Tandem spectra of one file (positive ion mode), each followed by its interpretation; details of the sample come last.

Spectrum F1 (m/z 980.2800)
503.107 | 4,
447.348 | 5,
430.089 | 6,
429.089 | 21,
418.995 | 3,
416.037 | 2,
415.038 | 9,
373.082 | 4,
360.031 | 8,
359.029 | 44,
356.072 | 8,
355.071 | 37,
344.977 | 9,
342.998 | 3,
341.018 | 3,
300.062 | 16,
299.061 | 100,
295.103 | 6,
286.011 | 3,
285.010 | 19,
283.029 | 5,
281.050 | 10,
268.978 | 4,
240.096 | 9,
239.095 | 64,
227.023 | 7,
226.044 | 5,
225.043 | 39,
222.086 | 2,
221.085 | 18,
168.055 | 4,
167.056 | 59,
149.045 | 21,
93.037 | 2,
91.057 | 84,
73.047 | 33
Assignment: Reads as siloxane background ion. Retention 7.3 min.

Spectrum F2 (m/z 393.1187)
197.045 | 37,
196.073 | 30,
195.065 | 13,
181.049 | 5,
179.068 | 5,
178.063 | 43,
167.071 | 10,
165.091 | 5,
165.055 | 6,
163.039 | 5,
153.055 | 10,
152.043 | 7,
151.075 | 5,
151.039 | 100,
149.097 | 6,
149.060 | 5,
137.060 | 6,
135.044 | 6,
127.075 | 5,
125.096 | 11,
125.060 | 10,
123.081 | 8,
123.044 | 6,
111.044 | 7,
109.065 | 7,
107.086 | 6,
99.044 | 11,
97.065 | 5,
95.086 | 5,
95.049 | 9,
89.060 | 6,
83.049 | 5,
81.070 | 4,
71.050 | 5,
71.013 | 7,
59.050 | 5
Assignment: C19H21O9+; most likely C19H20O9 as [M+H]+. No structure assigned. Retention 2.3 min.
Peak assignments: 59.050 C3H7O+; 71.013 C3H3O2+; 71.050 C4H7O+; 81.070 C6H9+; 83.049 C5H7O+; 89.060 C4H9O2+; 95.049 C6H7O+; 95.086 C7H11+; 97.065 C6H9O+; 99.044 C5H7O2+; 107.086 C8H11+; 109.065 C7H9O+; 111.044 C6H7O2+; 123.044 C7H7O2+; 125.060 C7H9O2+; 125.096 C8H13O+; 127.075 C7H11O2+; 135.044 C8H7O2+; 137.060 C8H9O2+; 149.060 C9H9O2+; 149.097 C10H13O+; 151.039 C8H7O3+; 151.075 C9H11O2+; 153.055 C8H9O3+; 163.039 C9H7O3+; 165.055 C9H9O3+; 165.091 C10H13O2+; 167.071 C9H11O3+; 178.063 C10H10O3+•; 181.049 C9H9O4+; 195.065 C10H11O4+; 196.073 C10H12O4+•; 197.045 C9H9O5+
Ranked candidates for C19H20O9 [M+H]+: COc1cc(C(=O)C(CO)Oc2c(OC)cc(C(=O)O)cc2OC)ccc1O (in silico) 18%; not listed 82%

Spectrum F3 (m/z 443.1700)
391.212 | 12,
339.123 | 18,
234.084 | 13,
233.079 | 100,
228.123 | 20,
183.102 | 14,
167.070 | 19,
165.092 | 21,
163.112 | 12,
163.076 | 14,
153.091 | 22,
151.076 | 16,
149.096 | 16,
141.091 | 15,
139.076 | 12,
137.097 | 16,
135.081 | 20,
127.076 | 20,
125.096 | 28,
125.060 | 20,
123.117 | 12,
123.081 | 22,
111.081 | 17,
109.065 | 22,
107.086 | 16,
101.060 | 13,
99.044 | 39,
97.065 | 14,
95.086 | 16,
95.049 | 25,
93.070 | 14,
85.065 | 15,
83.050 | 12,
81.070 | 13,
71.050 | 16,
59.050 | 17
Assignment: Ion formula probably C22H28NaO8+. A better scan would help confirm this. Retention 2.4 min.
Peak assignments: 59.050 C3H7O+; 71.050 C4H7O+; 81.070 C6H9+; 83.050 C5H7O+; 85.065 C5H9O+; 93.070 C7H9+; 95.049 C6H7O+; 95.086 C7H11+; 97.065 C6H9O+; 99.044 C5H7O2+; 101.060 C5H9O2+; 107.086 C8H11+; 109.065 C7H9O+; 111.081 C7H11O+; 123.117 C9H15+; 125.060 C7H9O2+; 125.096 C8H13O+; 127.076 C7H11O2+; 135.081 C9H11O+; 137.097 C9H13O+; 139.076 C8H11O2+; 141.091 C8H13O2+; 149.096 C10H13O+; 151.076 C9H11O2+; 153.091 C9H13O2+; 163.076 C10H11O2+; 163.112 C11H15O+; 165.092 C10H13O2+; 167.070 C9H11O3+; 183.102 C10H15O3+; 233.079 C11H14NaO4+

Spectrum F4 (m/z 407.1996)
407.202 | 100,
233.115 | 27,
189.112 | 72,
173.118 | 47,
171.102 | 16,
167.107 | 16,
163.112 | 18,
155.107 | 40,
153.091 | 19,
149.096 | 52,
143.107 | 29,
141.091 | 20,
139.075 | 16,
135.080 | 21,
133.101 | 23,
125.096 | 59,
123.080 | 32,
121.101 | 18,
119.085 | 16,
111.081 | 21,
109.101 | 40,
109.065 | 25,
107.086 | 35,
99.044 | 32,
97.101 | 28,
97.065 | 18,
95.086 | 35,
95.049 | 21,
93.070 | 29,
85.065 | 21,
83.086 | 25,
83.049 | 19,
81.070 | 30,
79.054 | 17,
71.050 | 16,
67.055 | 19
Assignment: Low-mass fragments fit 133.101 C10H13+, 121.101 C9H13+, 119.085 C9H11+, 109.101 C8H13+, 107.086 C8H11+, 97.101 C7H13+, 95.086 C7H11+, 93.070 C7H9+, 83.086 C6H11+, 81.070 C6H9+, 79.054 C6H7+, 67.055 C5H7+. Retention 3.0 min.

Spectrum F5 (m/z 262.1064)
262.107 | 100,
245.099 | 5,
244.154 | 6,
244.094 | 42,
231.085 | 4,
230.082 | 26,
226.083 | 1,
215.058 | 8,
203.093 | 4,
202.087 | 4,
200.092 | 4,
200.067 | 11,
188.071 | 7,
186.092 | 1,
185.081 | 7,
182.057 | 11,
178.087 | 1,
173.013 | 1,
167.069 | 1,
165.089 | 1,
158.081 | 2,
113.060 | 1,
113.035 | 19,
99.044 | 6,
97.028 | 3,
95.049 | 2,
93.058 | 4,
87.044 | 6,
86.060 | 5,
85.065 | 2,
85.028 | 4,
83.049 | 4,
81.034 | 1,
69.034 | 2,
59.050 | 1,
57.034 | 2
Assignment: Ion formula probably C14H16NO4+. A better scan would help confirm this. Retention 0.4 min.

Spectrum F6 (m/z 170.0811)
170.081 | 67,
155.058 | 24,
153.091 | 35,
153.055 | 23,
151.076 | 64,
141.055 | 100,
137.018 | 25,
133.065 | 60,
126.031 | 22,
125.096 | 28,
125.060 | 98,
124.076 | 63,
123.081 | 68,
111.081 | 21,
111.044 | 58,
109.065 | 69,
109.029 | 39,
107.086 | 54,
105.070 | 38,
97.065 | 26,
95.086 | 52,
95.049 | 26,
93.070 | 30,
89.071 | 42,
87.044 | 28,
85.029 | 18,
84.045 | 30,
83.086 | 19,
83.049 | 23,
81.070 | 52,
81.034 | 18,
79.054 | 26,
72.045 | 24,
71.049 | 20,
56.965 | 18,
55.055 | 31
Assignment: Ion formula probably C8H12NO3+. Retention 1.0 min.
Peak assignments: 55.055 C4H7+; 71.049 C4H7O+ loss of C4H5NO2; 72.045 C3H6NO+ loss of C5H6O2; 79.054 C6H7+ loss of C2H5NO3; 81.034 C5H5O+ loss of C3H7NO2; 81.070 C6H9+ loss of C2H3NO3; 83.049 C5H7O+ loss of C3H5NO2; 83.086 C6H11+ loss of C2HNO3; 84.045 C4H6NO+ loss of C4H6O2; 85.029 C4H5O2+ loss of C4H7NO; 87.044 C4H7O2+ loss of C4H5NO; 93.070 C7H9+ loss of CH3NO3; 95.049 C6H7O+ loss of C2H5NO2; 95.086 C7H11+ loss of CHNO3; 97.065 C6H9O+ loss of C2H3NO2; 109.029 C6H5O2+ loss of C2H7NO; 109.065 C7H9O+ loss of CH3NO2; 111.044 C6H7O2+ loss of C2H5NO; 111.081 C7H11O+ loss of CHNO2; 124.076 C7H10NO+ loss of CH2O2; 125.060 C7H9O2+ loss of CH3NO; 126.031 C6H6O3+•; 141.055 C7H9O3+ loss of CH3N; 153.055 C8H9O3+ loss of NH3; 155.058 C7H9NO3+•; 170.081 C8H12NO3+ precursor

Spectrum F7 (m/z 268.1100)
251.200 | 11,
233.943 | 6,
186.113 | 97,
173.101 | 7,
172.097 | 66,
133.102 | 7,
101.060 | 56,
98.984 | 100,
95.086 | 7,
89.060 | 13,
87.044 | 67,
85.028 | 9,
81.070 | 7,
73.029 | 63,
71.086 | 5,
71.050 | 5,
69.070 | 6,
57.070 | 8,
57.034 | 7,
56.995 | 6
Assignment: Low-mass fragments fit 133.102 C10H13+, 95.086 C7H11+, 89.060 C4H9O2+, 87.044 C4H7O2+, 85.028 C4H5O2+, 81.070 C6H9+, 73.029 C3H5O2+, 71.086 C5H11+, 71.050 C4H7O+, 69.070 C5H9+, 57.070 C4H9+, 57.034 C3H5O+. Retention 6.1 min.

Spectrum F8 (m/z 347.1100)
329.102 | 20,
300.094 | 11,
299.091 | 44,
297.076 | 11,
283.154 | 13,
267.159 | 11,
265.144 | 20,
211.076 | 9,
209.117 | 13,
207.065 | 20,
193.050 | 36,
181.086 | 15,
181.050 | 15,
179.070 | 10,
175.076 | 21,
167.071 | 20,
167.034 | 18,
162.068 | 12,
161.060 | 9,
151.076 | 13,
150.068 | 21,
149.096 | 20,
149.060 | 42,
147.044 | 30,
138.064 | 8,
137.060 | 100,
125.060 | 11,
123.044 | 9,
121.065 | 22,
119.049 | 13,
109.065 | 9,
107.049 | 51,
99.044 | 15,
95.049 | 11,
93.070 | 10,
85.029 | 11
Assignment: C18H19O7+; most likely C18H18O7 as [M+H]+. No structure assigned. Retention 1.8 min.
Peak assignments: 85.029 C4H5O2+; 93.070 C7H9+; 95.049 C6H7O+; 99.044 C5H7O2+; 107.049 C7H7O+; 109.065 C7H9O+; 119.049 C8H7O+; 121.065 C8H9O+; 123.044 C7H7O2+; 125.060 C7H9O2+; 137.060 C8H9O2+; 147.044 C9H7O2+; 149.060 C9H9O2+; 149.096 C10H13O+; 150.068 C9H10O2+•; 151.076 C9H11O2+; 161.060 C10H9O2+; 162.068 C10H10O2+•; 167.034 C8H7O4+; 167.071 C9H11O3+; 175.076 C11H11O2+; 179.070 C10H11O3+; 181.050 C9H9O4+; 181.086 C10H13O3+; 193.050 C10H9O4+; 207.065 C11H11O4+; 211.076 C14H11O2+; 297.076 C17H13O5+ loss of CH6O2; 299.091 C17H15O5+ loss of CH4O2; 329.102 C18H17O6+ loss of H2O

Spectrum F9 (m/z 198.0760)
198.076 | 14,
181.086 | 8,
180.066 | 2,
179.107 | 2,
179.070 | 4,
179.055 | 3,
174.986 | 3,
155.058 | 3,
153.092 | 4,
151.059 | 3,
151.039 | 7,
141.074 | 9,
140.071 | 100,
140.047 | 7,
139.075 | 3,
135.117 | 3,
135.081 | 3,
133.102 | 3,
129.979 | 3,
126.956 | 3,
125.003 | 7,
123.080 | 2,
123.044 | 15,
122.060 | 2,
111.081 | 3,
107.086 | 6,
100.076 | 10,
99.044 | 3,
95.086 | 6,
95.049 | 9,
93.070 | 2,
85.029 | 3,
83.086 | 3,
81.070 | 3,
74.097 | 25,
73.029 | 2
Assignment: C9H12NO4+; most likely C9H11NO4 as [M+H]+. No structure assigned. Retention 8.2 min.
Peak assignments: 95.049 C6H7O+; 95.086 C7H11+; 100.076 C5H10NO+ loss of C4H2O3; 107.086 C8H11+ loss of CHNO4; 123.044 C7H7O2+ loss of C2H5NO2; 140.071 C7H10NO2+ loss of C2H2O2; 151.039 C8H7O3+ loss of CH5NO; 198.076 C9H12NO4+ precursor

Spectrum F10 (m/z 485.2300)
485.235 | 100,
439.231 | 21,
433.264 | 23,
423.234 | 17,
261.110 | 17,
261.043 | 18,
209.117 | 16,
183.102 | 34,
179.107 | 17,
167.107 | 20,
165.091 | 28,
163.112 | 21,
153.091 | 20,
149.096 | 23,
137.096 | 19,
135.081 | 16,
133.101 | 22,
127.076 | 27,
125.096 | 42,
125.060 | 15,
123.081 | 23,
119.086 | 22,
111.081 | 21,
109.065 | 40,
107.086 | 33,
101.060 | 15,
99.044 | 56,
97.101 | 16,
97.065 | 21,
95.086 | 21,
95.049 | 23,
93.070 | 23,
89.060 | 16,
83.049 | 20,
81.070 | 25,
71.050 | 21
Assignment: Low-mass fragments fit 133.101 C10H13+, 119.086 C9H11+, 107.086 C8H11+, 97.101 C7H13+, 95.086 C7H11+, 93.070 C7H9+, 89.060 C4H9O2+, 81.070 C6H9+. Often a marker: 89.060 (polyethylene glycol unit); isomers are possible. Formula candidates: C24H38O8P+ (95% of fragment height). Retention 2.9 min.

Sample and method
Organism or sample type: Homo sapiens
MS platform: Q Exactive
Method: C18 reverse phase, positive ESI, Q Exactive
Extract: ethanol-water (9:1)
Time: day 4
Material: arm skin swab
